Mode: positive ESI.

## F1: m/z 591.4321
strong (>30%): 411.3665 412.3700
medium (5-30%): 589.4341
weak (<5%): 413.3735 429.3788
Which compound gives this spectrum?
Ion formula probably C35H59O7+. A better scan would help confirm this. Confidence 0.76. RT 8.0 min.
Ranked candidates for C35H58O7 [M+H]+: CCC(CCC(C)C1CCC2C3C(=O)C=C4CC(OC5OC(CO)C(O)C(O)C5O)CCC4(C)C3CCC12C)C(C)C: 34%; not listed: 66%
Annotated peaks: 411.3665 = C29H47O+

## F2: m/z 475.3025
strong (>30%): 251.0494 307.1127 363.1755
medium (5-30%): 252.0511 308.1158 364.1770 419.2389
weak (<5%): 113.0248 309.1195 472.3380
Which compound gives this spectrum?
C28H44O4P+; most likely C28H43O4P as [M+H]+. No structure assigned. Confidence 0.90. RT 8.2 min.
Ranked candidates for C28H43O4P [M+H]+: bis(2,4-ditert-butylphenyl) hydrogen phosphate, CC(C)(C)c1ccc(OP(=O)(O)Oc2ccc(C(C)(C)C)cc2C(C)(C)C)c(C(C)(C)C)c1: 30%; bis(2,6-ditert-butylphenyl) hydrogen phosphate, CC(C)(C)c1cccc(C(C)(C)C)c1OP(=O)(O)Oc1c(C(C)(C)C)cccc1C(C)(C)C: 7%; CC(C)(C)CC(C)(C)c1ccc(OP(=O)(O)Oc2ccc(C(C)(C)CC(C)(C)C)cc2)cc1: 4%; bis(3,5-ditert-butylphenyl) hydrogen phosphate, CC(C)(C)c1cc(OP(=O)(O)Oc2cc(C(C)(C)C)cc(C(C)(C)C)c2)cc(C(C)(C)C)c1: 3%; not listed: 56%
Annotated peaks: 419.2389 = C24H36O4P+ loss of C4H8; 363.1755 = C20H28O4P+; 307.1127 = C16H20O4P+

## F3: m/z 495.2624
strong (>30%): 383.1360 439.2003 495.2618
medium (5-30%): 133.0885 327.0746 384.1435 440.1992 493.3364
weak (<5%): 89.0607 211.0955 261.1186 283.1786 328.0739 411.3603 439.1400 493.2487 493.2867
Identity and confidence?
Ion formula probably C30H40O4P+. A better scan would help confirm this. RT 8.0 min.

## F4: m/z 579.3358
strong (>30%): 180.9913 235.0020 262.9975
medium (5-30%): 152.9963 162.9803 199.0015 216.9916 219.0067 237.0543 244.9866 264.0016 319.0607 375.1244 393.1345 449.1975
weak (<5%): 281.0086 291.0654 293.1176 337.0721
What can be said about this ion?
Ion formula probably C28H52O10P+. A better scan would help confirm this. RT 8.2 min.

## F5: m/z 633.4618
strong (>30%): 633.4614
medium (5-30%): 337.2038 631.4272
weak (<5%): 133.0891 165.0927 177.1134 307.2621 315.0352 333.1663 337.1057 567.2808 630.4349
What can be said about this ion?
Ion formula probably C32H66NaO10+. This ion alone may not settle the call. RT 8.1 min.

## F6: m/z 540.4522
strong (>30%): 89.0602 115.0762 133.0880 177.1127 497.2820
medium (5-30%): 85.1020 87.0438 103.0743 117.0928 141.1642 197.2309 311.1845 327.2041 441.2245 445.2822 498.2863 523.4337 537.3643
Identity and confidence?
Ion formula C28H62NO8+; adduct and structure open. A better scan would help confirm this. Confidence 0.95. RT 8.1 min.
Annotated peaks: 327.2041 = C14H31O8+; 141.1642 = C10H21+; 117.0928 = C6H13O2+; 115.0762 = C6H11O2+; 103.0743 = C5H11O2+; 87.0438 = C4H7O2+; 85.1020 = C6H13+

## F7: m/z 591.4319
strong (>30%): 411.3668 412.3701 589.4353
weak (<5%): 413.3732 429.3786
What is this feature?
C35H59O7+; most likely C35H58O7 as [M+H]+. No structure assigned. A better scan would help confirm this. Confidence 0.78. RT 8.0 min.
Ranked candidates for C35H58O7 [M+H]+: CCC(CCC(C)C1CCC2C3C(=O)C=C4CC(OC5OC(CO)C(O)C(O)C5O)CCC4(C)C3CCC12C)C(C)C: 34%; not listed: 66%
Annotated peaks: 429.3786 = C29H49O2+; 411.3668 = C29H47O+

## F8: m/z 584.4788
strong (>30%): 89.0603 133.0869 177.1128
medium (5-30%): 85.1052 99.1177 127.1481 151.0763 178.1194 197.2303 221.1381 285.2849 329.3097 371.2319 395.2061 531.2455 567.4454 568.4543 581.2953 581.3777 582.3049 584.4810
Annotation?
Tentatively CCCCCCCCCCCCCCOCCOCCOCCOCCOCCOCCOCCOCCO or a related isomer (C30H62O9, [M+NH4]+). Confidence 0.60. RT 8.1 min.
Ranked candidates for C30H62O9 [M+NH4]+: CCCCCCCCCCCCCCOCCOCCOCCOCCOCCOCCOCCOCCO: 60%; not listed: 40%
Annotated peaks: 584.4810 = precursor; 567.4454 = C30H63O9+ loss of NH3; 371.2319 = C16H35O9+; 221.1381 = C10H21O5+; 177.1128 = C8H17O4+; 151.0763 = C9H11O2+; 133.0869 = C6H13O3+; 127.1481 = C9H19+; 99.1177 = C7H15+; 89.0603 = C4H9O2+

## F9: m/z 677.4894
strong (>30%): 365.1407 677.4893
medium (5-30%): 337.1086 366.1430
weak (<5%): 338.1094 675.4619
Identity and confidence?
Ion formula probably C34H70NaO11+. This ion alone may not settle the call. RT 7.8 min.

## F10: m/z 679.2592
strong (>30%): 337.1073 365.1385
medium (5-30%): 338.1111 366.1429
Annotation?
Tentative formulas, best first: C33H43O15+ 0.39. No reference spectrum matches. RT 8.4 min.

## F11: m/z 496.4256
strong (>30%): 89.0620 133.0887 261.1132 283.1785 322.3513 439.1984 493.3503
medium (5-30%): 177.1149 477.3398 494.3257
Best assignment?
Ion formula probably C26H58NO7+. A better scan would help confirm this. RT 7.9 min.

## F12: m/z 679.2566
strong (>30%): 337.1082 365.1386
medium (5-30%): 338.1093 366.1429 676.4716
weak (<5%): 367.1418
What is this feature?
Tentative formulas, best first: C33H43O15+ 0.32; C40H39O10+ 0.10. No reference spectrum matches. RT 8.3 min.

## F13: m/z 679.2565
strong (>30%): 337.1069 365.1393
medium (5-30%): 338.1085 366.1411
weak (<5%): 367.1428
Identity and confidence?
Tentative formulas, best first: C33H43O15+ 0.29; C40H39O10+ 0.08. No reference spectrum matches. RT 8.2 min.

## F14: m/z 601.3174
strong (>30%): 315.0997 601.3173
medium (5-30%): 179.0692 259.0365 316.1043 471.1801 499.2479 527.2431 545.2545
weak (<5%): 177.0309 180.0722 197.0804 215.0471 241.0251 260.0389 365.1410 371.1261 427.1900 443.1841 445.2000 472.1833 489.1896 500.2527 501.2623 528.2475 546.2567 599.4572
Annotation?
C28H51NaO10P+; most likely C28H51O10P as [M+Na]+. No structure assigned. A better scan would help confirm this. Confidence 0.77. RT 8.2 min.
Annotated peaks: 601.3173 = precursor; 545.2545 = C24H43NaO10P+ loss of C4H8; 527.2431 = C24H41NaO9P+ loss of C4H10O; 471.1801 = C20H33NaO9P+; 443.1841 = C19H33NaO8P+

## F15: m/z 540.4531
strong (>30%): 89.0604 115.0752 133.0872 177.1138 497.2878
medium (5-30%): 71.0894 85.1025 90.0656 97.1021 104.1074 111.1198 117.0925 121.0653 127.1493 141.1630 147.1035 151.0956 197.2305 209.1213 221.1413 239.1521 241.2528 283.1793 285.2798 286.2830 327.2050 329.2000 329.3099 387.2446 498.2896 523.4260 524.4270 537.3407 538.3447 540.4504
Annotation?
C28H62NO8+; most likely C28H58O8 as [M+NH4]+. No structure assigned. A better scan would help confirm this. Confidence 0.87. RT 8.1 min.
Ranked candidates for C28H58O8 [M+NH4]+: CCCCCCCCCCCCCCOCCOCCOCCOCCOCCOCCOCCO: 46%; not listed: 54%
Annotated peaks: 540.4504 = precursor; 523.4260 = C28H59O8+ loss of NH3; 327.2050 = C14H31O8+; 285.2798 = C18H37O2+; 241.2528 = C16H33O+; 151.0956 = C6H15O4+; 147.1035 = C7H15O3+; 141.1630 = C10H21+; 127.1493 = C9H19+; 121.0653 = C8H9O+; 117.0925 = C6H13O2+; 115.0752 = C6H11O2+; 97.1021 = C7H13+; 85.1025 = C6H13+

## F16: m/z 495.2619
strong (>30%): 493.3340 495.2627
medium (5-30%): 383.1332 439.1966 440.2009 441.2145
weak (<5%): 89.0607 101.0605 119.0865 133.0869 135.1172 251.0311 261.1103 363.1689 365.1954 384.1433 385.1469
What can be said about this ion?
Ion formula probably C30H40O4P+. A better scan would help confirm this. RT 8.1 min.

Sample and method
Species: Homo sapiens
Mass spectrometer: maXis
Study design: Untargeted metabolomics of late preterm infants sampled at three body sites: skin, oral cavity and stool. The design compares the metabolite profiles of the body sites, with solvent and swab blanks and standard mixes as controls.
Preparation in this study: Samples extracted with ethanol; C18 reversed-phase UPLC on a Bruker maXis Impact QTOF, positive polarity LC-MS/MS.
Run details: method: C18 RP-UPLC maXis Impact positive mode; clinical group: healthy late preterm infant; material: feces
